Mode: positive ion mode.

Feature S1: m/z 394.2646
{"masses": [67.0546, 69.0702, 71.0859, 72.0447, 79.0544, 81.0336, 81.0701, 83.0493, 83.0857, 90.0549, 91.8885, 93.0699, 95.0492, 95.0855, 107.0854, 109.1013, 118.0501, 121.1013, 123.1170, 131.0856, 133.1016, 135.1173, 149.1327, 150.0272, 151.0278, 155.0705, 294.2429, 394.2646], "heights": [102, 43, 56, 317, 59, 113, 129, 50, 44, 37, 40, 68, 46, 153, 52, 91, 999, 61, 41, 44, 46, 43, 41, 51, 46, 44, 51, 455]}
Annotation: The ion is C21H38NaO5+. The selected precursor is its M+1 isotope peak. RT 4.8 min.

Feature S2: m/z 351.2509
{"masses": [67.0546, 69.0703, 71.0858, 74.0603, 79.0544, 81.0336, 81.0699, 90.9766, 91.8885, 93.0699, 95.0492, 95.0856, 97.0648, 99.0805, 107.0492, 107.0859, 109.1013, 111.0807, 119.0858, 121.1013, 133.1015, 135.0802, 135.1173, 149.1330, 203.1435, 317.2478, 335.2582, 351.2506], "heights": [64, 55, 100, 77, 42, 64, 110, 87, 46, 77, 49, 88, 44, 66, 43, 59, 59, 46, 50, 47, 56, 38, 67, 37, 37, 37, 98, 999], "label": ["C5H7+", "C5H9+", "C5H11+", "", "C6H7+", "C5H5O+", "C6H9+", "", "", "C7H9+", "C6H7O+", "C7H11+", "C6H9O+", "C6H11O+", "C7H7O+", "C8H11+", "C8H13+", "C7H11O+", "C9H11+", "C9H13+", "C10H13+", "C9H11O+", "C10H15+", "C11H17+", "", "", "", "C19H36NaO4+ (precursor)"]}
Annotation: Ion formula probably C19H36NaO4+. May be an in-source fragment. RT 4.7 min.

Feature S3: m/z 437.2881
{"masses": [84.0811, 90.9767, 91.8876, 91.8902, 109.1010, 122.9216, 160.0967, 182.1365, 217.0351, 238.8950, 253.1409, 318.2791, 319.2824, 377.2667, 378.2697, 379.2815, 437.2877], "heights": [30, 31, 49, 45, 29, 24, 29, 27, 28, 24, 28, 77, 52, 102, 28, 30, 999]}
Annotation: Mass differences fit C2H4O2 to 377.2667. Low-mass fragments fit 160.0967 C7H14NO3+, 109.1010 C8H13+, 84.0811 C5H10N+. Often a marker: 84.0811 (lysine or pipecolate immonium); isomers are possible. RT 4.6 min.

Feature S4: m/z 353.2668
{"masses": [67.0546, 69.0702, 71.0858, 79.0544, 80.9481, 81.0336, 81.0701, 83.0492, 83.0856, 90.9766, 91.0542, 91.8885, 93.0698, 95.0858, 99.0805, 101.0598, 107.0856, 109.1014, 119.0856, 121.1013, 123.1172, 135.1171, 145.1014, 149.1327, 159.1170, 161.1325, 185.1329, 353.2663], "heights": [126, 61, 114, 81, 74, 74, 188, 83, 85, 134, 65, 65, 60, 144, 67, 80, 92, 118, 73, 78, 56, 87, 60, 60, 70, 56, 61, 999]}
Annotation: Low-mass fragments fit 161.1325 C12H17+, 149.1327 C11H17+, 145.1014 C11H13+, 135.1171 C10H15+, 123.1172 C9H15+, 121.1013 C9H13+, 119.0856 C9H11+, 109.1014 C8H13+, 107.0856 C8H11+, 101.0598 C5H9O2+, 99.0805 C6H11O+, 95.0858 C7H11+, 93.0698 C7H9+, 91.0542 C7H7+, 83.0856 C6H11+, 83.0492 C5H7O+, 81.0701 C6H9+, 81.0336 C5H5O+, 79.0544 C6H7+, 71.0858 C5H11+, 69.0702 C5H9+, 67.0546 C5H7+. Often a marker: 91.0542 (benzyl or tropylium); isomers are possible. RT 4.9 min.

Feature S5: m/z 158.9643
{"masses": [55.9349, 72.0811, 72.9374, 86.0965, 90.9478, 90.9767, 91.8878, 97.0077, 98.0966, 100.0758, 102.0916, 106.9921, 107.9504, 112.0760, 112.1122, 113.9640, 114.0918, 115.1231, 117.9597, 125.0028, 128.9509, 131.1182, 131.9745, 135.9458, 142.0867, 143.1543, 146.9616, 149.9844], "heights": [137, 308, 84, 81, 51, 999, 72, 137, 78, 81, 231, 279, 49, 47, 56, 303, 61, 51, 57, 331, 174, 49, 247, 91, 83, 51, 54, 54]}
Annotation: No confident match or formula. RT 4.9 min.

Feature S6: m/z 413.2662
{"masses": [67.0546, 71.0859, 79.0545, 81.0337, 81.0701, 90.9768, 91.0544, 91.8886, 93.0700, 95.0493, 95.0856, 99.0805, 105.0701, 107.0493, 107.0856, 109.1013, 119.0858, 121.1014, 133.1015, 135.0806, 135.1173, 170.0601, 171.1169, 175.1120, 219.1383, 255.1487, 315.2319, 413.2662], "heights": [23, 32, 12, 35, 24, 25, 12, 13, 23, 17, 31, 26, 18, 13, 18, 10, 219, 11, 18, 21, 10, 11, 11, 16, 15, 19, 10, 999], "label": ["C5H7+", "C5H11+", "C6H7+", "C5H5O+", "C6H9+", "", "C7H7+", "", "C7H9+", "C6H7O+", "C7H11+", "C6H11O+", "C8H9+", "C7H7O+", "C8H11+", "C8H13+", "C9H11+", "C9H13+", "C10H13+", "C9H11O+", "C10H15+", "", "C13H15+", "C12H15O+", "C14H19O2+", "", "C21H31O2+ (loss of C3H7NaO2)", "C24H38NaO4+ (precursor)"]}
Annotation: Ion formula probably C24H38NaO4+. RT 4.7 min.
Ranked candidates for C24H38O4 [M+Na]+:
- C=C1CCC2C(C)(C)CCCC2(C)C1CC=C(CCOC(C)=O)COC(C)=O 0.07
- CC(=O)OCC=C(C)CCC1C(COC(C)=O)=CCC2C(C)(C)CCCC12C 0.05
- not listed 0.88

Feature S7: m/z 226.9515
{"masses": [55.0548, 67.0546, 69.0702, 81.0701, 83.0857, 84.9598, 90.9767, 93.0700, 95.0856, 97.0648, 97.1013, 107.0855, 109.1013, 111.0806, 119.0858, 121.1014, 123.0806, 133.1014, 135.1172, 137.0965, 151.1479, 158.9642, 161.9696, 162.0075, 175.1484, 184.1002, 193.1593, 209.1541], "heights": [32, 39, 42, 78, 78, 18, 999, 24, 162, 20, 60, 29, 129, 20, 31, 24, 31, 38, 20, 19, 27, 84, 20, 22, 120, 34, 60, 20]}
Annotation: Reads as salt cluster ion (C3HO4F3Na3+). RT 4.7 min.

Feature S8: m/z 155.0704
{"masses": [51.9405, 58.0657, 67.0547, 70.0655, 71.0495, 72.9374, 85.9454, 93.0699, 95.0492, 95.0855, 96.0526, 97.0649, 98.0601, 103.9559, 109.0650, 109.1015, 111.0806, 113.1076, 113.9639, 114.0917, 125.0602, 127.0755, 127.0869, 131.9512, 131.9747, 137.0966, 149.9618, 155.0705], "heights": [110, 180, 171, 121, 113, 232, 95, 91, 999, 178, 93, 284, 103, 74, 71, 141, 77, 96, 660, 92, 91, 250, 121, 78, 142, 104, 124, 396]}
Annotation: Mass differences fit CO to 127.0755, C2H4O2 to 95.0492. Low-mass fragments fit 127.0755 C7H11O2+, 125.0602 C7H9O2+, 111.0806 C7H11O+, 109.0650 C7H9O+, 98.0601 C5H8NO+, 97.0649 C6H9O+, 95.0855 C7H11+, 95.0492 C6H7O+, 93.0699 C7H9+, 71.0495 C4H7O+, 67.0547 C5H7+. RT 4.7 min.

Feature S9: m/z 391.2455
{"masses": [57.0704, 71.0858, 95.0855, 107.0856, 109.1014, 135.1171, 145.1015, 147.1171, 149.0235, 149.1326, 150.0267, 159.1169, 167.0340, 199.1487, 201.1639, 215.1794, 309.2577, 310.2610, 319.2419, 331.2243, 332.2279, 337.2527, 338.2551, 355.2630, 356.2671, 373.2362, 373.2739, 391.2455], "heights": [48, 69, 14, 10, 10, 8, 48, 12, 510, 16, 43, 10, 45, 10, 12, 11, 101, 25, 9, 92, 23, 17, 10, 57, 18, 13, 29, 999], "label": ["C4H9+", "C5H11+", "", "", "", "", "C11H13+", "", "C8H5O3+", "", "", "", "C8H7O4+", "", "", "", "", "", "", "C19H32NaO3+ (loss of C2H4O2)", "", "", "", "", "", "", "", "C21H36NaO5+ (precursor)"]}
Annotation: C21H36NaO5+; most likely C21H36O5 as [M+Na]+. No structure assigned. RT 4.8 min.

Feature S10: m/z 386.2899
{"masses": [55.0547, 67.0546, 71.0858, 79.0544, 81.0337, 81.0700, 83.0857, 91.0542, 93.0700, 95.0492, 95.0856, 99.0805, 105.0700, 107.0493, 107.0857, 109.1013, 117.0700, 119.0858, 121.0650, 121.1014, 131.0858, 133.1015, 145.1015, 173.1327, 191.1433, 219.1381, 233.1536, 315.2319], "heights": [116, 193, 170, 159, 999, 291, 242, 159, 161, 287, 251, 152, 163, 214, 144, 129, 117, 195, 218, 178, 306, 133, 136, 255, 255, 306, 330, 410], "label": ["C4H7+", "C5H7+", "C5H11+", "C6H7+", "C5H5O+", "C6H9+", "C6H11+", "C7H7+", "C7H9+", "C6H7O+", "C7H11+", "C6H11O+", "C8H9+", "C7H7O+", "C8H11+", "C8H13+", "C9H9+", "C9H11+", "C8H9O+", "C9H13+", "C10H11+", "C10H13+", "C11H13+", "C13H17+", "C13H19O+", "", "", "C21H31O2+ (loss of H9NO3)"]}
Annotation: C21H40NO5+; most likely C21H36O5 as [M+NH4]+. No structure assigned. RT 4.8 min.

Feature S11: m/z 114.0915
{"masses": [55.0547, 58.0656, 62.0243, 67.0546, 68.0499, 69.0702, 70.0655, 71.0294, 71.0858, 72.0281, 72.0811, 72.9374, 73.0763, 79.0545, 80.0346, 83.0605, 85.0761, 86.0840, 86.0965, 87.0917, 90.9477, 91.8890, 96.0808, 97.0649, 97.0842, 98.0966, 100.0242, 114.0916], "heights": [34, 13, 16, 8, 19, 54, 89, 185, 7, 27, 158, 21, 8, 51, 35, 8, 7, 11, 9, 9, 11, 10, 92, 27, 11, 25, 10, 999], "label": ["C4H7+ (loss of C2H5NO)", "C3H8N+ (loss of C3H4O)", "", "C5H7+ (loss of CH5NO)", "C4H6N+ (loss of C2H6O)", "C5H9+ (loss of CH3NO)", "C4H8N+ (loss of C2H4O)", "", "", "", "C4H10N+ (loss of C2H2O)", "", "", "C6H7+ (loss of H2O + NH3)", "", "", "", "", "C5H12N+ (loss of CO)", "", "", "", "C6H10N+ (loss of H2O)", "C6H9O+ (loss of NH3)", "", "", "", "C6H12NO+ (precursor)"]}
Annotation: C6H12NO+; most likely C6H11NO as [M+H]+. No structure assigned. RT 4.9 min.

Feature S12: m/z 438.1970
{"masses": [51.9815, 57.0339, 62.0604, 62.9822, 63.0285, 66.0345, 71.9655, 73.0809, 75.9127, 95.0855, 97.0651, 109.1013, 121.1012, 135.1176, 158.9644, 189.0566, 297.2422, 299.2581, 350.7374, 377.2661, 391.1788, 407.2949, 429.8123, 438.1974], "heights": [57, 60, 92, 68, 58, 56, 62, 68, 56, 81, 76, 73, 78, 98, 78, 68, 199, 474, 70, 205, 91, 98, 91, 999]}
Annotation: Low-mass fragments fit 135.1176 C10H15+, 121.1012 C9H13+, 109.1013 C8H13+, 97.0651 C6H9O+, 95.0855 C7H11+, 62.0604 C2H8NO+, 57.0339 C3H5O+. RT 4.8 min.

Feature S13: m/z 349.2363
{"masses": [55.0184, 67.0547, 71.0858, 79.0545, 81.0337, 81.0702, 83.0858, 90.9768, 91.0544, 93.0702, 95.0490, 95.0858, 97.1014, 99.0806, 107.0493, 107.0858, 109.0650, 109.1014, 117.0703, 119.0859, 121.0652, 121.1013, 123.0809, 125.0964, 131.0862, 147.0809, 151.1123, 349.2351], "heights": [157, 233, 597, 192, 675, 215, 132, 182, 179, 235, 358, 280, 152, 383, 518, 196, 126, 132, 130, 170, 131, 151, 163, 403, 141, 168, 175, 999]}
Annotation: Low-mass fragments fit 151.1123 C10H15O+, 131.0862 C10H11+, 125.0964 C8H13O+, 123.0809 C8H11O+, 121.1013 C9H13+, 121.0652 C8H9O+, 119.0859 C9H11+, 117.0703 C9H9+, 109.1014 C8H13+, 109.0650 C7H9O+, 107.0858 C8H11+, 107.0493 C7H7O+, 99.0806 C6H11O+, 97.1014 C7H13+, 95.0858 C7H11+, 95.0490 C6H7O+, 93.0702 C7H9+, 91.0544 C7H7+, 83.0858 C6H11+, 81.0702 C6H9+, 81.0337 C5H5O+, 79.0545 C6H7+, 71.0858 C5H11+, 67.0547 C5H7+, 55.0184 C3H3O+. Often a marker: 91.0544 (benzyl or tropylium); isomers are possible. RT 4.7 min.

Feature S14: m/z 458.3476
{"masses": [69.0592, 72.0811, 89.1074, 91.8903, 95.0855, 107.0858, 114.0916, 119.0858, 121.1016, 123.1170, 135.0807, 142.9554, 147.1170, 149.0964, 160.8778, 165.0912, 191.1076, 201.7767, 205.1942, 255.2115, 273.2213, 280.2800, 289.8923, 358.3666, 380.0565, 391.2447, 395.2075], "heights": [40, 42, 65, 63, 83, 68, 121, 999, 113, 74, 298, 55, 110, 76, 51, 192, 75, 50, 56, 187, 125, 69, 50, 51, 68, 121, 58], "label": ["", "C4H10N+", "", "", "C7H11+", "C8H11+", "C6H12NO+", "C9H11+", "C9H13+", "C9H15+", "C9H11O+", "", "C11H15+", "C10H13O+", "", "C10H13O2+", "C12H15O2+", "", "", "", "", "", "", "", "", "", ""]}
Annotation: Tentatively the lipid CAR 18:1;O2 (C25H47NO6, [M+H]+). This scan alone may not settle the call. RT 4.7 min.

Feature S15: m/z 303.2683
{"masses": [67.0546, 69.0702, 79.0544, 81.0337, 81.0701, 83.0857, 90.9767, 91.0543, 93.0700, 95.0856, 97.1013, 105.0700, 107.0857, 109.1014, 119.0858, 121.1015, 131.0860, 133.1016, 135.1172, 145.1014, 147.1172, 149.1327, 159.1168, 173.1329, 187.1483, 189.1642, 285.2578, 303.2687], "heights": [464, 359, 206, 410, 692, 242, 929, 233, 546, 803, 287, 328, 326, 391, 368, 686, 244, 393, 440, 372, 218, 200, 249, 201, 188, 224, 502, 999], "label": ["C5H7+", "C5H9+", "C6H7+", "C5H5O+", "C6H9+", "C6H11+", "", "C7H7+", "C7H9+", "C7H11+", "C7H13+", "C8H9+", "C8H11+", "C8H13+", "C9H11+", "C9H13+", "C10H11+", "C10H13+", "C10H15+", "C11H13+", "C11H15+", "C11H17+", "C12H15+", "C13H17+", "C14H19+", "C14H21+", "C21H33+ (loss of H2O)", "C21H35O+ (precursor)"]}
Annotation: The ion is C21H35O+. RT 4.8 min.
Ranked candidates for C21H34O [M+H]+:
- 2-[(8Z,11Z)-heptadeca-8,11-dienyl]furan, CCCCCC=CCC=CCCCCCCCc1ccco1 0.11
- not listed 0.89

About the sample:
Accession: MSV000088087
